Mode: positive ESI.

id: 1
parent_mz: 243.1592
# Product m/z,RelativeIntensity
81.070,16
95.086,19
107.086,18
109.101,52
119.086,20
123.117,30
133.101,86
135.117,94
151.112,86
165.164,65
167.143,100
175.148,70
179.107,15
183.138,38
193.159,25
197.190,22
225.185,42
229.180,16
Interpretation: Precursor loses C2H4O2 to 183.138. C13H23O4+; most likely C13H22O4 as [M+H]+. No structure assigned. It comes off at 20.1 min.

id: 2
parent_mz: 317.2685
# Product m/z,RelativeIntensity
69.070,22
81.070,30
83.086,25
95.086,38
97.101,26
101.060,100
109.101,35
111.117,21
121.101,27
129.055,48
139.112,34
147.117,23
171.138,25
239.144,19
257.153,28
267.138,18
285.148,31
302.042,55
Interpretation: [M+H]+ of C18H36O4; a weak lead is 9,10-Dihydroxystearic acid, CCCCCCCCC(O)C(O)CCCCCCCC(=O)O or something close to it. It comes off at 20.1 min.

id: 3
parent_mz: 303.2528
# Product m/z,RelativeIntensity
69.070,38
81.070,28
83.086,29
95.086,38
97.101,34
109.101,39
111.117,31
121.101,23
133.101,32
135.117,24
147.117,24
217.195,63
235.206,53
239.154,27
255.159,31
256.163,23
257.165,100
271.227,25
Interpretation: Precursor loses CH4O to 271.227. Main product ions: 235.206 C16H27O+, 217.195 C16H25+. C17H35O4+; most likely C17H34O4 as [M+H]+. No structure assigned. Class: Fatty Acyls. It comes off at 20.2 min.

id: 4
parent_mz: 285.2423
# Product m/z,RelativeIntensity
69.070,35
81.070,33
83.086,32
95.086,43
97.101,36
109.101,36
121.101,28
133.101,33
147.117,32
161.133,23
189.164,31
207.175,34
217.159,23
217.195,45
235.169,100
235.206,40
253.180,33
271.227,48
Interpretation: The ion is C17H33O3+. It comes off at 20.2 min.

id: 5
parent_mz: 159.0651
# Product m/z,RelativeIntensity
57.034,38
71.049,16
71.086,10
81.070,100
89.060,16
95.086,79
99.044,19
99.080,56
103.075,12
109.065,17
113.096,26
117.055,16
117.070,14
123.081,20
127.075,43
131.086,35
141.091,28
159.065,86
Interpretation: Precursor loses C2H2O to 117.055, C2H4O2 to 99.044. Assigned ions: 81.070 C6H9+, 57.034 C3H5O+. C7H11O4+; most likely C7H10O4 as [M+H]+. No structure assigned. It comes off at 20.2 min.

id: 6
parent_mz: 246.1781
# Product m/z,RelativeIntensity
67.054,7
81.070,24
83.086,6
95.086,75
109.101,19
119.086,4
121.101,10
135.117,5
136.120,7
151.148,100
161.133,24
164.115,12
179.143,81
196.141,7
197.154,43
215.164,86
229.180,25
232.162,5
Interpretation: Ion formula probably C13H25O4+. The selected precursor is its M+1 isotope peak. It comes off at 20.2 min.

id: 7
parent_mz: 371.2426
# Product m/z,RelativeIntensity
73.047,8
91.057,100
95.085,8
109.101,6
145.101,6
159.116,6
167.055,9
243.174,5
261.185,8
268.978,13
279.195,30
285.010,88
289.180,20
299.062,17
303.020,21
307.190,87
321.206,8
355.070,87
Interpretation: Fragment formulas: 307.190 C18H27O4+, 289.180 C18H25O3+, 279.195 C17H27O3+. C20H35O6+; most likely C20H34O6 as [M+H]+. No structure assigned. Some main peaks are unassigned, so the spectrum may be mixed. It comes off at 20.2 min.

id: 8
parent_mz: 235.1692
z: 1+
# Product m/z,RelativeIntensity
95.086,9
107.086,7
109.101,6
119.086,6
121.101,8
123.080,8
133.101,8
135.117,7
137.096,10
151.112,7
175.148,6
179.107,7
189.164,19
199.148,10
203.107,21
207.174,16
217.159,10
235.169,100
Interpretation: Precursor loses H2O to 217.159, CO to 207.174, 2 H2O to 199.148, CH2O2 to 189.164. The ion is C15H23O2+. It comes off at 20.3 min.

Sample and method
Listed for the study as a whole: Synechococcus, environmental samples
Instrument: Q Exactive HF
Study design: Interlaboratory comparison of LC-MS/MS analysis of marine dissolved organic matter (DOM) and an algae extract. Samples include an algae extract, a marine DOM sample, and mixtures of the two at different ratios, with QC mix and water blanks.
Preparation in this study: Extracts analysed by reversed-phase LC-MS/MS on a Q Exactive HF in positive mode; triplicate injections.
Method: positive mode LC-MS/MS, Q Exactive HF
Project: DOM Interlab-LCMS 2021 - Lab24
Tags: InterLab Study, DOM
